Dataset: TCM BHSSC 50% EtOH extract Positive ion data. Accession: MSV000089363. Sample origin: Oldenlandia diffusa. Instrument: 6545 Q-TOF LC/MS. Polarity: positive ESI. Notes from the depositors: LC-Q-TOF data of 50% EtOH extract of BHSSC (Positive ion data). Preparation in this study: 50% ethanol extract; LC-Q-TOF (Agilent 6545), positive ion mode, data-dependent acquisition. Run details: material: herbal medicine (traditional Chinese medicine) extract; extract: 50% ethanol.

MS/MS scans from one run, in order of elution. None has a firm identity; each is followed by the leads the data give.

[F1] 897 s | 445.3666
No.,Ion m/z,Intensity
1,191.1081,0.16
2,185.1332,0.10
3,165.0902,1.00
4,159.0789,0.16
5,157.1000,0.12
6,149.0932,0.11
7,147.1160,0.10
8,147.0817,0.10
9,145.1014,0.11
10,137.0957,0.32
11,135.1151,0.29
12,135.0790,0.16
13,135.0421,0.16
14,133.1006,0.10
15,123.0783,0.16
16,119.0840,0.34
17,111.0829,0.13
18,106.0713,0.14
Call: Likely formula C29H48O3 ([M+H]+, ion C29H49O3+). Estimated probability 0.73.
Peak assignments: 119.0840 C9H11+ | 135.0790 C9H11O+ | 137.0957 C9H13O+ | 145.1014 C11H13+ | 147.1160 C11H15+ | 157.1000 C12H13+ | 159.0789 C11H11O+ | 165.0902 C10H13O2+

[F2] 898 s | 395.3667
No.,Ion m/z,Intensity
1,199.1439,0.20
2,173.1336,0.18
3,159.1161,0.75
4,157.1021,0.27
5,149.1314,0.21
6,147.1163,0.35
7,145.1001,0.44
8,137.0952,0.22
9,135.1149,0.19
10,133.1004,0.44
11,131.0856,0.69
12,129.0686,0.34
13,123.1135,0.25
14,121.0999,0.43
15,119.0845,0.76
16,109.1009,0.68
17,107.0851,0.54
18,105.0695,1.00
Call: Likely formula C29H50O2 ([M+H-2H2O]+, ion C29H47+). Likely class: Steroids and steroid derivatives. Estimated probability 0.82.
Peak assignments: 105.0695 C8H9+ | 107.0851 C8H11+ | 109.1009 C8H13+ | 119.0845 C9H11+ | 129.0686 C10H9+ | 131.0856 C10H11+ | 145.1001 C11H13+ | 147.1163 C11H15+ | 149.1314 C11H17+ | 159.1161 C12H15+

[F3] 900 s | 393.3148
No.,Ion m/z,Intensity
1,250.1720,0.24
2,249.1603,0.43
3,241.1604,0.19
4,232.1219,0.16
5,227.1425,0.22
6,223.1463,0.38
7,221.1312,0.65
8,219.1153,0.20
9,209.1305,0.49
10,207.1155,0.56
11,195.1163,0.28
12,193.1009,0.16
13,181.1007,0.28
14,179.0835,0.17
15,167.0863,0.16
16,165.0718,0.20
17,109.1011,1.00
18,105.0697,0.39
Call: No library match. No confident formula. Low-mass fragments fit 109.1011 C8H13+, 105.0697 C8H9+.
